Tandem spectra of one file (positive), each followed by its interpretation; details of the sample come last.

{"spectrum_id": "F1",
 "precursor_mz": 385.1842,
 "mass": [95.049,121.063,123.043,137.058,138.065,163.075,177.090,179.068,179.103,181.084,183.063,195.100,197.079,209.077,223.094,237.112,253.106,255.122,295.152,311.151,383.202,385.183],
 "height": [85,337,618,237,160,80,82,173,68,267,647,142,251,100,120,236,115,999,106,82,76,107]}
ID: Best ion formula, uncertain: C17H30NaO8+. Eluted at 772 s.
Peaks:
121.063 = C6H10NaO+
181.084 = C8H14NaO3+
183.063 = C7H12NaO4+
223.094 = C10H16NaO4+
253.106 = C11H18NaO5+
295.152 = C14H24NaO5+ (loss of C3H6O3)
385.183 = C17H30NaO8+ precursor

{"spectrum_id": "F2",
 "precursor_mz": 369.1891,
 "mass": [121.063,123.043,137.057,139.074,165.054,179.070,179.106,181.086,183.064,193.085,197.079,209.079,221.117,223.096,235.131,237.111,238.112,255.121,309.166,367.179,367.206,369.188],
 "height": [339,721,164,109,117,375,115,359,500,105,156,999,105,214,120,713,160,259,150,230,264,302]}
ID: Best ion formula, uncertain: C17H30NaO7+. Another ion of the same compound would help confirm this. Eluted at 774 s.
Peaks:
121.063 = C6H10NaO+
139.074 = C6H12NaO2+
165.054 = C7H10NaO3+
183.064 = C7H12NaO4+
193.085 = C9H14NaO3+
221.117 = C11H18NaO3+
223.096 = C10H16NaO4+
309.166 = C15H26NaO5+ (loss of C2H4O2)
369.188 = C17H30NaO7+ precursor

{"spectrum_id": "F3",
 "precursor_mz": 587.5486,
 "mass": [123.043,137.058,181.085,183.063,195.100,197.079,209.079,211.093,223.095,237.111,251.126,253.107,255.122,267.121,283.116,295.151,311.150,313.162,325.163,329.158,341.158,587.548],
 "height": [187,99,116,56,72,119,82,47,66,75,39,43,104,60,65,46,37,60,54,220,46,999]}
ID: Best ion formula, uncertain: C36H72N2NaO2+. Another ion of the same compound would help confirm this. Eluted at 774 s.

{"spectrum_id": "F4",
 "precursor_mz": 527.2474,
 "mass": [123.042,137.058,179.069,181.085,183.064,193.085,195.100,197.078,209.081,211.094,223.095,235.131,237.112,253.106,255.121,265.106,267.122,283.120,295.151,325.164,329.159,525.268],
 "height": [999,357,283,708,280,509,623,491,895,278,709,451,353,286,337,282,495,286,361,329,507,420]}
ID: Best ion formula, uncertain: C24H40NaO11+. The call may need more than this one scan. Eluted at 775 s.
Peaks:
181.085 = C8H14NaO3+
183.064 = C7H12NaO4+
193.085 = C9H14NaO3+
211.094 = C9H16NaO4+
223.095 = C10H16NaO4+
265.106 = C12H18NaO5+
283.120 = C14H19O6+
295.151 = C14H24NaO5+

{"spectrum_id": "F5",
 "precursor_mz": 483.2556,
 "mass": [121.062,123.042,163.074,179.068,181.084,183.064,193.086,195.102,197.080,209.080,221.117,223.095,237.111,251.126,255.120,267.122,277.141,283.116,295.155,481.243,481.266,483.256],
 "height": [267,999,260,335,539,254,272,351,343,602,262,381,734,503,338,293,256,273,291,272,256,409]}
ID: Best ion formula, uncertain: C23H40NaO9+. A better scan would help confirm this. Eluted at 777 s.
Peaks:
121.062 = C6H10NaO+
163.074 = C8H12NaO2+
181.084 = C8H14NaO3+
183.064 = C7H12NaO4+
223.095 = C10H16NaO4+
277.141 = C14H22NaO4+
283.116 = C12H20NaO6+
483.256 = C23H40NaO9+ precursor

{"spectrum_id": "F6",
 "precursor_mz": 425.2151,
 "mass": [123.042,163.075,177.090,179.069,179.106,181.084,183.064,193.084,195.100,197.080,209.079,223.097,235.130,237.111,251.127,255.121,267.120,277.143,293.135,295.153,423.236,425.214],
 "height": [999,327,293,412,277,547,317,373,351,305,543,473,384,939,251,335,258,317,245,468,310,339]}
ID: C20H34NaO8+; most likely C20H34O8 as [M+Na]+. No structure assigned. A better scan would help confirm this. Eluted at 782 s.
Peaks:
163.075 = C8H12NaO2+
177.090 = C9H14NaO2+
181.084 = C8H14NaO3+
183.064 = C7H12NaO4+
193.084 = C9H14NaO3+
277.143 = C14H22NaO4+
293.135 = C14H22NaO5+
425.214 = C20H34NaO8+ precursor

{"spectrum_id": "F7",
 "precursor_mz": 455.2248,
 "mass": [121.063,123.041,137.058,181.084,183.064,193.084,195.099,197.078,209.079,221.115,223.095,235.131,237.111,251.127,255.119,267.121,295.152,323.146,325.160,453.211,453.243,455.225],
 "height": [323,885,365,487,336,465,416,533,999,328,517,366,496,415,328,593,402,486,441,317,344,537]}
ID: C21H36NaO9+; most likely C21H36O9 as [M+Na]+. No structure assigned. A better scan would help confirm this. Eluted at 782 s.
Peaks:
121.063 = C6H10NaO+
181.084 = C8H14NaO3+
183.064 = C7H12NaO4+
193.084 = C9H14NaO3+
221.115 = C11H18NaO3+
223.095 = C10H16NaO4+
295.152 = C14H24NaO5+
323.146 = C15H24NaO6+
455.225 = C21H36NaO9+ precursor

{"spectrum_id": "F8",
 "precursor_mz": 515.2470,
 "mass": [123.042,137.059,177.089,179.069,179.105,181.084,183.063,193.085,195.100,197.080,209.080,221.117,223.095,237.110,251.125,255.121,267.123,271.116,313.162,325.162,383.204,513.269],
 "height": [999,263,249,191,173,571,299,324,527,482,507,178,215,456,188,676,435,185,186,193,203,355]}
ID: Best ion formula, uncertain: C21H35N6O9+. The call may need more than this one scan. Eluted at 782 s.

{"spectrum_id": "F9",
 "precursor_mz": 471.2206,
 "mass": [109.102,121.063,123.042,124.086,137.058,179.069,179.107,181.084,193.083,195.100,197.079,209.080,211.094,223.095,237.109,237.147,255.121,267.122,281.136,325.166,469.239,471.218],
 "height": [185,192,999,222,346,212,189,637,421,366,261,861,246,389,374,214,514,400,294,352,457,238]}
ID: Best ion formula, uncertain: C21H36NaO10+. Another ion of the same compound would help confirm this. Eluted at 785 s.
Peaks:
109.102 = C8H13+
121.063 = C6H10NaO+
181.084 = C8H14NaO3+
193.083 = C9H14NaO3+
211.094 = C9H16NaO4+
223.095 = C10H16NaO4+
237.147 = C12H22NaO3+
281.136 = C13H22NaO5+
471.218 = C21H36NaO10+ precursor

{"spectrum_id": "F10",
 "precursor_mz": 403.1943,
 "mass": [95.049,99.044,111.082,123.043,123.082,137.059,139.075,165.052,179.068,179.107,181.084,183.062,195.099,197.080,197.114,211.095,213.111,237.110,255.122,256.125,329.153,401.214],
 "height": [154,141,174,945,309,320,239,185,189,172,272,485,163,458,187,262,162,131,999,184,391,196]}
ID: No confident formula. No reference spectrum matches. Eluted at 787 s.

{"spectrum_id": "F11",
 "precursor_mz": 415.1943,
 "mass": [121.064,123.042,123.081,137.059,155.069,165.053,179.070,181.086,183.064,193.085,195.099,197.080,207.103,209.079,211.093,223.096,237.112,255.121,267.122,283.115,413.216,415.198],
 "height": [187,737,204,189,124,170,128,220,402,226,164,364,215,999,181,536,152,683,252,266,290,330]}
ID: Best ion formula, uncertain: C18H32NaO9+. Another ion of the same compound would help confirm this. Eluted at 787 s.
Peaks:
155.069 = C6H12NaO3+
165.053 = C7H10NaO3+
183.064 = C7H12NaO4+
207.103 = C12H15O3+
211.093 = C9H16NaO4+
283.115 = C12H20NaO6+
415.198 = C18H32NaO9+ precursor

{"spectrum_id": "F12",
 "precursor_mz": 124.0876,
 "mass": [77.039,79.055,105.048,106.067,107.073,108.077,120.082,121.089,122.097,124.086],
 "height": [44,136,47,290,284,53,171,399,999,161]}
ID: Best ion formula, uncertain: C6H10N3+. Possibly formed in the source. Some main peaks are unassigned, so the spectrum may be mixed. Eluted at 790 s.

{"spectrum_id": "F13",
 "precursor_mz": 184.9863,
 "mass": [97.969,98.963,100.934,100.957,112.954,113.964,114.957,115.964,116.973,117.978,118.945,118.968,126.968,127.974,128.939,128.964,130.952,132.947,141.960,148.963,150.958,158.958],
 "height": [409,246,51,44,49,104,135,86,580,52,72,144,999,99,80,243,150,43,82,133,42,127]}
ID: Likely inorganic or metal-containing ion. Eluted at 794 s.

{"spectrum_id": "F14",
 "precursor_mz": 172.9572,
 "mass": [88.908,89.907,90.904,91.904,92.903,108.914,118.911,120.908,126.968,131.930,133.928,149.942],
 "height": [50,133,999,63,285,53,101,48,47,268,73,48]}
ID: Likely inorganic or metal-containing ion. Eluted at 794 s.

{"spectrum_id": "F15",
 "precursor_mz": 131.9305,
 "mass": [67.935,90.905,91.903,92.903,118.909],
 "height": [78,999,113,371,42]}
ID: Likely inorganic or metal-containing ion. Eluted at 795 s.

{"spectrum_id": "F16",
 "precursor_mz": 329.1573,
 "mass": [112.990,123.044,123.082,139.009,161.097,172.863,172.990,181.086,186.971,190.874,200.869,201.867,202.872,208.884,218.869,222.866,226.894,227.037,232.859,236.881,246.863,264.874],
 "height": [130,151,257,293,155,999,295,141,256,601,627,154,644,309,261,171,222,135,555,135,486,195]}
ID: No confident formula. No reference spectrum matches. Eluted at 797 s.

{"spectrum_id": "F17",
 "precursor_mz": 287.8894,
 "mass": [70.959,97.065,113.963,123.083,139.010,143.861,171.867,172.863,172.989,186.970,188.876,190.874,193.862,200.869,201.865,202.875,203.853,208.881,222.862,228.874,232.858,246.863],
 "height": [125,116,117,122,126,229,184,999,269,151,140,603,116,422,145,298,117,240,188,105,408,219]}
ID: Likely inorganic or metal-containing ion. Eluted at 801 s.

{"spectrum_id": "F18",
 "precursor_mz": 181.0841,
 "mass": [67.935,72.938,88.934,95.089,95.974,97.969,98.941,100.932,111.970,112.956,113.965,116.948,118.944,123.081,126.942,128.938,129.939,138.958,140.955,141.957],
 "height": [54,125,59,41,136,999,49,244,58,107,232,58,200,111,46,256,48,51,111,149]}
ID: Likely inorganic or metal-containing ion. Eluted at 804 s.

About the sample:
Source given for the study: Homo sapiens
MS platform: maXis
Extract: ethanol
Method: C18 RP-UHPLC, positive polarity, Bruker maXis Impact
Dataset: CIAO C18-LC-MS/MS Positive Polarity
Keywords: fecal, plasma, food
